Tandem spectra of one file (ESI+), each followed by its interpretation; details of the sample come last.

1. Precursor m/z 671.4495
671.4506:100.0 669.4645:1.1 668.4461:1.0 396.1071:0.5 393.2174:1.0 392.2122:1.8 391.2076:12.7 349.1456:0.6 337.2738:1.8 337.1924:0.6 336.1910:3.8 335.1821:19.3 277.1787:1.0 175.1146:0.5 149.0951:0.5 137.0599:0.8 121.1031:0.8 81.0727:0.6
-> Tentative composition C38H64NaO8+. Estimated probability 0.66. Retention 11.0 min.
Peak formulas, by exact mass: 671.4506 C38H64NaO8+ precursor | 391.2076 C20H32NaO6+ | 337.2738 C21H37O3+ | 335.1821 C17H28NaO5+ | 277.1787 C17H25O3+ | 137.0599 C8H9O2+

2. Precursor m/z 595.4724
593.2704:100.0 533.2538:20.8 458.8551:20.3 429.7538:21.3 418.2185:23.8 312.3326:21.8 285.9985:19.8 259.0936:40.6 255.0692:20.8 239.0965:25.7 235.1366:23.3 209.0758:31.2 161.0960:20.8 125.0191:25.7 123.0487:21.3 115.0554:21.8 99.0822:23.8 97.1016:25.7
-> Tentative composition C39H63O4+. This scan alone may not settle the call. Much of the strong signal is not assigned to this ion. Retention 11.1 min.

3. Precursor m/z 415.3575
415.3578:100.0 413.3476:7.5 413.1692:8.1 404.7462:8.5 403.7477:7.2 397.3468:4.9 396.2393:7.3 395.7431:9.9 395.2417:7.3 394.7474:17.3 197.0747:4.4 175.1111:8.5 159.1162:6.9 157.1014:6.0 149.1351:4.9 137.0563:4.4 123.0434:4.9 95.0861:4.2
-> Tentative composition C28H47O2+. Retention 11.1 min.

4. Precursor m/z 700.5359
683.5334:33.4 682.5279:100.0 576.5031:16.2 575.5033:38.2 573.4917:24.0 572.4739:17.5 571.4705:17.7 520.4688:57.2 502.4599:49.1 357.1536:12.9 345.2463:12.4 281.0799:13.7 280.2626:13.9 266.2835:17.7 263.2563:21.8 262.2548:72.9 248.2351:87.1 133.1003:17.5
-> Probably HexCer 33:2;O3, C39H73NO9, as [M+H]+. Retention 11.1 min.

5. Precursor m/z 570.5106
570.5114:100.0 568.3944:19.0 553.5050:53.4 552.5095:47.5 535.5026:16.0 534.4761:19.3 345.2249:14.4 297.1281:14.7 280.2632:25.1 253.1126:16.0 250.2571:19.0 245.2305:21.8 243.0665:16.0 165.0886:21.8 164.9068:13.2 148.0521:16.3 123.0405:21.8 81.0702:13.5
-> Tentative composition C34H68NO5+. This scan alone may not settle the call. Much of the strong signal is not assigned to this ion. Retention 11.1 min.

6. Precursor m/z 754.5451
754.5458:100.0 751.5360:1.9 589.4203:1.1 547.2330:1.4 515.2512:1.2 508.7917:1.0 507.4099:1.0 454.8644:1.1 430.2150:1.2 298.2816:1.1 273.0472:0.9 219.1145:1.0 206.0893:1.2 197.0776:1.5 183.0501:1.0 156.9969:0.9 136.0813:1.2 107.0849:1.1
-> Tentative composition C40H77NNaO10+. This scan alone may not settle the call. Retention 11.1 min.

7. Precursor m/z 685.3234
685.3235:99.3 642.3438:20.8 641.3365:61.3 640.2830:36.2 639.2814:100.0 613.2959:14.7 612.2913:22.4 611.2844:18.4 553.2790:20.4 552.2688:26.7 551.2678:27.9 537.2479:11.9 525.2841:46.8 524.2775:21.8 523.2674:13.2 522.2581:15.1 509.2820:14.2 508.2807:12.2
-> Tentative composition C37H49O12+. Another ion of the same compound would help confirm this. Estimated probability 0.65. Retention 11.1 min.
Peak formulas, by exact mass: 685.3235 C37H49O12+ precursor | 639.2814 C35H43O11+ | 612.2913 C34H44O10+• | 611.2844 C34H43O10+ | 553.2790 C32H41O8+ | 537.2479 C31H37O8+ | 525.2841 C31H41O7+ | 524.2775 C31H40O7+• | 523.2674 C31H39O7+ | 508.2807 C31H40O6+•

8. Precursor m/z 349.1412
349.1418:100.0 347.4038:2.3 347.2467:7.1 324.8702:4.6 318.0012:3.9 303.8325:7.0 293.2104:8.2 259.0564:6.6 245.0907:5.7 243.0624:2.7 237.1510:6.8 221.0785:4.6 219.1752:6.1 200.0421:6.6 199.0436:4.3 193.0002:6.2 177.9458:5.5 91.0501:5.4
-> The ion is C20H22NaO4+. Another ion of the same compound would help confirm this. Retention 11.1 min.

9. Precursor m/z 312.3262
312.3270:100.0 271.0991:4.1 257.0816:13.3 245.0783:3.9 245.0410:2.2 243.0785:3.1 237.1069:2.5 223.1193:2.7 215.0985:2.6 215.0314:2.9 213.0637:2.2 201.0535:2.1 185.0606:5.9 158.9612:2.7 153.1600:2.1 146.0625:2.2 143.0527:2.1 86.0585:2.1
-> Tentative composition C20H42NO+. This scan alone may not settle the call. Retention 11.2 min.

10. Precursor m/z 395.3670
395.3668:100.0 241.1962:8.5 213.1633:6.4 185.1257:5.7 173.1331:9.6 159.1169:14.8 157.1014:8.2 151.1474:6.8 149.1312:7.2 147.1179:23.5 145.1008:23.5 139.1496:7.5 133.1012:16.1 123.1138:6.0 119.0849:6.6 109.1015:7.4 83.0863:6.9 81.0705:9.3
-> Tentative composition C29H47+. Retention 11.2 min.

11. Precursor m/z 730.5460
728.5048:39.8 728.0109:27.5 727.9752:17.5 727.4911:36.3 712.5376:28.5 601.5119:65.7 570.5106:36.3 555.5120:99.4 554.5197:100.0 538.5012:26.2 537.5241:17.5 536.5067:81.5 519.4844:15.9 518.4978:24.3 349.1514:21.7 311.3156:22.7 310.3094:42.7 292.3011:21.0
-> Tentative composition C40H76NO10+. This scan alone may not settle the call. Retention 11.2 min.

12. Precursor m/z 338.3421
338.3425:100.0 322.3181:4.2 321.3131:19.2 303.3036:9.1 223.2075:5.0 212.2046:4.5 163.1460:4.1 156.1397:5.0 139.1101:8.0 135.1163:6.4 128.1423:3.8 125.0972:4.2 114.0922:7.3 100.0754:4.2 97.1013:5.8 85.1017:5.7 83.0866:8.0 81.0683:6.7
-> The ion is C22H44NO+. Retention 11.2 min.

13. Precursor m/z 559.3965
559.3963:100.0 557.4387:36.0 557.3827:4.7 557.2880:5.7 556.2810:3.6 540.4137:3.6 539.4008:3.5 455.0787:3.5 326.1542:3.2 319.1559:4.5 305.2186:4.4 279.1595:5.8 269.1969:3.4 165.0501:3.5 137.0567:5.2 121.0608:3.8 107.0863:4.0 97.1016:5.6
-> Tentative composition C34H55O6+. This scan alone may not settle the call. Retention 11.2 min.

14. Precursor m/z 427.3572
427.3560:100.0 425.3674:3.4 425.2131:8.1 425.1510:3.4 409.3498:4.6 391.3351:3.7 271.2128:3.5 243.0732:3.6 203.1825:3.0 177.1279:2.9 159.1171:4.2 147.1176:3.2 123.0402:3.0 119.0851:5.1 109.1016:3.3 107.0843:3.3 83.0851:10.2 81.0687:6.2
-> The ion is C29H47O2+. Retention 11.3 min.

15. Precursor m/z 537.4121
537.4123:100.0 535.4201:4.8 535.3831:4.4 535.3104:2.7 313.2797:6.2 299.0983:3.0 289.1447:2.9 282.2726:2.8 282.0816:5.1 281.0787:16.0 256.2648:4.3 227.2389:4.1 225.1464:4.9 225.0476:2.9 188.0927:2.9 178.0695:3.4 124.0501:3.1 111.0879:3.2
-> The ion is C30H58NaO6+. Another ion of the same compound would help confirm this. Retention 11.3 min.

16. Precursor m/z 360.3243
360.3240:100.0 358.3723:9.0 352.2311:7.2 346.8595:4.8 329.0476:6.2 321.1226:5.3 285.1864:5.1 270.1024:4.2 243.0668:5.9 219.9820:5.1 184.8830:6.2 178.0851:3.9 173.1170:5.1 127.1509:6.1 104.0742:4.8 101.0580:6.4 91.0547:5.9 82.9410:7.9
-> The ion is C22H43NNaO+. Another ion of the same compound would help confirm this. Retention 11.3 min.

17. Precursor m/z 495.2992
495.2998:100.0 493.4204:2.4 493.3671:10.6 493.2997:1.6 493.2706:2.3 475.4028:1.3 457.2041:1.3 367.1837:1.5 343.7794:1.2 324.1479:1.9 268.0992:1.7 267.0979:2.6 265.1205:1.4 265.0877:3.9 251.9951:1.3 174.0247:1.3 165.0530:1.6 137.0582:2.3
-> The ion is C29H45NaO3P+. Another ion of the same compound would help confirm this. Retention 11.4 min.

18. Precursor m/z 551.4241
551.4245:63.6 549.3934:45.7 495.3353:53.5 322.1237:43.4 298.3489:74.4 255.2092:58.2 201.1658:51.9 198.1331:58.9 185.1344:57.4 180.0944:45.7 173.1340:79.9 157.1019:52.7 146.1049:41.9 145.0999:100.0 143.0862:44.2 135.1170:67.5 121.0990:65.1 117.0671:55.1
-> Tentative composition C40H55O+. Retention 11.4 min.

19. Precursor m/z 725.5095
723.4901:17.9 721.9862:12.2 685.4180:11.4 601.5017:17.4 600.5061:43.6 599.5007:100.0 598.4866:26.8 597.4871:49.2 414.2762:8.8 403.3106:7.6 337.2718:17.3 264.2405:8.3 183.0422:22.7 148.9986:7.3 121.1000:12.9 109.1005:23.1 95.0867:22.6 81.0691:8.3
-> Likely formula C41H73O8P ([M+H]+, ion C41H74O8P+). Estimated probability 0.74. Retention 11.4 min.
Structure candidates for C41H73O8P [M+H]+, most likely first: 15% CCCCCC=CCC=CCCCCCCCC(=O)OCC(COP(=O)(O)OCC)OC(=O)CCCCCCCC=CCC=CCCCCC | 5% CCC=CCC=CCC=CCCCCCCCCCC(=O)OC(COC(=O)CCCCCCCC=CCCCCCC)COP(=O)(O)OCC | 80% something else
Peak formulas, by exact mass: 599.5007 C39H67O4+ | 183.0422 C5H12O5P+ | 109.1005 C8H13+ | 81.0691 C6H9+

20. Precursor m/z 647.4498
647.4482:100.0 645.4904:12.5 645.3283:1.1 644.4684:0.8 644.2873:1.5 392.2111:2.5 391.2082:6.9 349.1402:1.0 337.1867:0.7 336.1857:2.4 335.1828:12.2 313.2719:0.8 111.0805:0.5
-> Tentative composition C36H64NaO8+. Estimated probability 0.60. Retention 11.4 min.
Peak formulas, by exact mass: 647.4482 C36H64NaO8+ precursor | 391.2082 C20H32NaO6+ | 335.1828 C17H28NaO5+ | 111.0805 C7H11O+

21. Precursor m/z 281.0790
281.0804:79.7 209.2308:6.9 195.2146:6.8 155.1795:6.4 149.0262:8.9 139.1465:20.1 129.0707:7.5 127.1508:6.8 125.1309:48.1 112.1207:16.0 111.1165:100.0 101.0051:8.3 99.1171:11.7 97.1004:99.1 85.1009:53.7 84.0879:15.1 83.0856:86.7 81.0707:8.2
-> Fragments with one fitting formula: 111.1165 C8H15+, 99.1171 C7H15+, 85.1009 C6H13+, 83.0856 C6H11+. No formula scored well. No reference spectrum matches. Retention 11.4 min.

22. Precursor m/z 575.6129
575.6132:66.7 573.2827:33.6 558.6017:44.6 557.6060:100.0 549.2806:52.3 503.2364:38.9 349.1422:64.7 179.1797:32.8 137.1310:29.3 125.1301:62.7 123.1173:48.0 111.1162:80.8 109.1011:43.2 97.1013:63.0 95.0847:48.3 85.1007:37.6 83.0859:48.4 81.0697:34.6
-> Fragments with one fitting formula: 123.1173 C9H15+, 111.1162 C8H15+, 109.1011 C8H13+, 97.1013 C7H13+, 85.1007 C6H13+, 83.0859 C6H11+, 81.0697 C6H9+. No formula scored well. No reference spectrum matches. Retention 11.4 min.

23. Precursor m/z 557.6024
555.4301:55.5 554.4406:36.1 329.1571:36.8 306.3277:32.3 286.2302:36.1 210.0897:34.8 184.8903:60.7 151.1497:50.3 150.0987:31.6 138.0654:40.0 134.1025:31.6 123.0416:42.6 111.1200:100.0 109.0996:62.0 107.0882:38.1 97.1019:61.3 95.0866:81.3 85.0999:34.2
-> Tentative composition C40H77+. This scan alone may not settle the call. Retention 11.4 min.

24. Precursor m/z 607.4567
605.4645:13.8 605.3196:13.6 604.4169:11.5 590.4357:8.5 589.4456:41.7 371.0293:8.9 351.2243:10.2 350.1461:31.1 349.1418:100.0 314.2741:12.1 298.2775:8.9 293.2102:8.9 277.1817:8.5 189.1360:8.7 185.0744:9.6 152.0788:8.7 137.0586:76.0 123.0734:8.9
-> The ion is C36H63O7+. This scan alone may not settle the call. Much of the strong signal is not assigned to this ion. Retention 11.5 min.

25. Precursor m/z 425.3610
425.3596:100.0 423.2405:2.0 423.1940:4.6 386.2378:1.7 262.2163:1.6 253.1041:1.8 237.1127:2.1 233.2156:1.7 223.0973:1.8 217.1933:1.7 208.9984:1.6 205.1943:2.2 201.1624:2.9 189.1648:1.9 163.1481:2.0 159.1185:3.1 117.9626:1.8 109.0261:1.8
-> Fragments with one fitting formula: 163.1481 C12H19+. No formula scored well. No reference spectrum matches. Retention 11.6 min.

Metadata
Sample origin: Citrus sinensis
Mass spectrometer: maXis 4G
Preparation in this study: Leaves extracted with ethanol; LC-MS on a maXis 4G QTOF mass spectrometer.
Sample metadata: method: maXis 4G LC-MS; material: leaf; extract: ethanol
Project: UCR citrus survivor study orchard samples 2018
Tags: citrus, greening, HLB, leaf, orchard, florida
